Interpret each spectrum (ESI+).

dict(spectrum="S1", pepmass=447.2048, peakList=[(79.0546,9,"C6H7+"),(83.0488,13,"C5H7O+"),(115.0349,12),(129.0573,11),(133.0642,100,"C9H9O+"),(133.1427,5),(146.1097,10),(163.0146,8),(175.0072,11),(188.9669,10),(202.1129,7),(209.0183,13),(216.0777,5),(224.9357,7),(240.9061,8),(245.0240,6),(250.9653,13),(258.9254,10),(274.1344,13),(276.9391,13),(281.1363,14,"C15H21O5+"),(292.1646,12),(311.1160,7),(313.1740,9),(314.1809,9),(320.1638,8),(323.0620,7),(333.0947,10,"C17H17O7+"),(335.0075,11),(349.1059,10,"C21H17O5+ loss of C3H14O3"),(352.9713,10)])
Tentative composition C24H31O8+. A better scan would help confirm this. RT = 5.4 min.
Structure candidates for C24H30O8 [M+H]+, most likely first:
- CC=Cc1cc(OC)c(OC(C)C(OC(C)=O)c2cc(OC)c(O)c(OC)c2)c(OC)c1 (0.05)
- Cc1cccc(C(=O)C(O)(C(=O)c2cccc(C)c2C)C(O)C(O)C(O)C(O)CO)c1C (0.05)
- CCc1ccc(C(=O)C(O)(C(=O)c2ccc(CC)cc2)C(O)C(O)C(O)C(O)CO)cc1 (0.04)
- not listed (0.86)

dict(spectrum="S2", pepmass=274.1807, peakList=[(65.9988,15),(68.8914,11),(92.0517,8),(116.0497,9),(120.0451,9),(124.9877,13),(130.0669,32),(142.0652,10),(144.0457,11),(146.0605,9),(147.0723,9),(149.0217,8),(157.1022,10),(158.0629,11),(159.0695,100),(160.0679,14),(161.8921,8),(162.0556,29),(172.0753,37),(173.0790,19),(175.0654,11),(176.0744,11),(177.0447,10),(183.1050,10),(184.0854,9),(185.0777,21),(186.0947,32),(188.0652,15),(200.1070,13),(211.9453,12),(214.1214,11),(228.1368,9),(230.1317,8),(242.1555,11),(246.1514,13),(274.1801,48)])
Likely formula C17H23NO2 ([M+H]+, ion C17H24NO2+). Some main peaks are unassigned, so the spectrum may be mixed. RT = 5.8 min

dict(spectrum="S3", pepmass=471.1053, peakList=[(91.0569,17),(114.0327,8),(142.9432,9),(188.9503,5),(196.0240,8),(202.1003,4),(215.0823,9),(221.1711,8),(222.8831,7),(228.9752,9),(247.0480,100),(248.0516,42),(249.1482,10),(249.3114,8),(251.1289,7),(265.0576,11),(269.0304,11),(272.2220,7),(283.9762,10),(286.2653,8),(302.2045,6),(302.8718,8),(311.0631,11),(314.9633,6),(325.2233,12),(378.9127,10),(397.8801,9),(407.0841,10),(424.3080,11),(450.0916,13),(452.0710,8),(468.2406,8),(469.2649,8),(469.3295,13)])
Tentative composition C26H16N4NaO4+. This ion alone may not settle the call. RT = 4.8 min

dict(spectrum="S4", pepmass=371.3243, peakList=[(82.0661,13,"C5H8N+"),(93.0671,11,"C2H9N2O2+"),(109.1010,12,"C8H13+"),(123.1180,8,"C9H15+"),(127.1516,12),(134.1007,11),(138.0986,9),(163.0703,8),(174.0003,7),(178.0963,10),(185.0576,13),(193.0712,9),(194.0779,7),(209.0698,7),(211.2024,8),(242.1292,10),(268.2649,100,"C17H34NO+"),(269.2711,10),(271.0524,5),(353.2029,13)])
The ion is C21H43N2O3+. A better scan would help confirm this. RT = 6.0 min

dict(spectrum="S5", pepmass=268.1699, peakList=[(91.0551,6,"C7H7+"),(92.0632,9),(105.0736,8),(115.0093,11),(116.0498,6,"C8H6N+"),(117.0692,8,"C9H9+"),(119.0867,7,"C9H11+"),(120.0431,8,"C7H6NO+"),(125.1157,8),(130.0636,23),(140.0492,6,"C10H6N+"),(143.0527,7),(159.0679,100),(159.1120,8),(160.0718,10),(161.0777,9),(167.9859,7),(171.1152,8),(172.0747,16,"C11H10NO+ loss of C7H12"),(172.1008,11),(173.0820,17),(177.0396,6),(177.1163,8),(182.0980,8,"C13H12N+ loss of C5H10O"),(183.0688,7),(184.0779,19),(188.9205,7),(195.0902,14),(196.0743,7,"C13H10NO+ loss of C5H12"),(197.0944,7),(198.0916,37,"C13H12NO+ loss of C5H10"),(199.1026,17),(200.1086,9,"C13H14NO+ loss of C5H8"),(210.0860,9),(224.1077,8,"C15H14NO+ loss of C3H8"),(227.0874,6)])
Likely formula C18H21NO ([M+H]+, ion C18H22NO+). RT = 5.4 min

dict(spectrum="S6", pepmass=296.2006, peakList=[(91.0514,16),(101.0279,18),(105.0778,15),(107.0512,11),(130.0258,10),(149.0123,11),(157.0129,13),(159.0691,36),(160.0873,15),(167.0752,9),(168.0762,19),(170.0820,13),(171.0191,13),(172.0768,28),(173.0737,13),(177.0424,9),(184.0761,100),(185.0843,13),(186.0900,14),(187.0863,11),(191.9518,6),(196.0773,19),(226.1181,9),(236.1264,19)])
Candidate ion formulas, none certain: C20H26NO+, score 0.81. If right, neutral C20H25NO, [M+H]+. If C20H26NO+: fragment formulas: 196.0773 C13H10NO+, 186.0900 C12H12NO+, 184.0761 C12H10NO+, 172.0768 C11H10NO+. RT = 6.2 min

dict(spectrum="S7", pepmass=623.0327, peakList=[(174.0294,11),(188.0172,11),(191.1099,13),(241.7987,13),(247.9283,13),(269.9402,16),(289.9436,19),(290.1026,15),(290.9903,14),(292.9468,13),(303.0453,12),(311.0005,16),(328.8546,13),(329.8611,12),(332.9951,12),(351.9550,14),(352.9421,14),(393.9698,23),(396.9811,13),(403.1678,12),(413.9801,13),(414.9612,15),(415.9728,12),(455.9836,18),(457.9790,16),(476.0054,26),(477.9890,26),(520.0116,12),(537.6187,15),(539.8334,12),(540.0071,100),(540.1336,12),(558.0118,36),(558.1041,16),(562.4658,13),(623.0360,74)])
Unknown. RT = 4.4 min

dict(spectrum="S8", pepmass=260.1644, peakList=[(60.9805,9),(119.0725,11),(130.0676,10),(131.0681,13),(134.0571,7),(146.0608,21,"C9H8NO+"),(146.0929,10),(147.0669,58),(148.0717,13),(164.0059,10),(172.0812,10),(175.0628,100),(175.1272,5),(176.0359,12),(176.0667,26),(177.0502,10),(186.0566,8),(186.0676,7),(186.0720,14),(186.9311,8),(187.0535,12),(188.0661,14),(188.0712,13,"C11H10NO2+ loss of C5H12"),(190.0779,11),(200.1058,8,"C13H14NO+ loss of C3H8O"),(202.0818,8),(204.0931,9),(214.1593,10,"C15H20N+ loss of CH2O2"),(260.1650,69,"C16H22NO2+ precursor")])
[M+H]+ of C16H21NO2; probably 2-heptyl-3-hydroxy-4(1H)-Quinolone, CCCCCCCc1nc2ccccc2c(O)c1O or a near isomer. Class: Quinolines and derivatives. RT = 6.2 min.
Structure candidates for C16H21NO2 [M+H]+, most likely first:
- 2-heptyl-3-hydroxy-4(1H)-Quinolone, CCCCCCCc1nc2ccccc2c(O)c1O (0.43)
- not listed (0.57)

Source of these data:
Species named by the depositors: Homo sapiens
Instrument: maXis
Preparation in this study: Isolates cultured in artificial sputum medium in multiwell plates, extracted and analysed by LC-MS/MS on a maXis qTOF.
Material: culture
Medium: artificial sputum medium
Dataset: CF Strains ASM Media
Keywords: Cystic Fibrosis, isolates, pathogen
Repository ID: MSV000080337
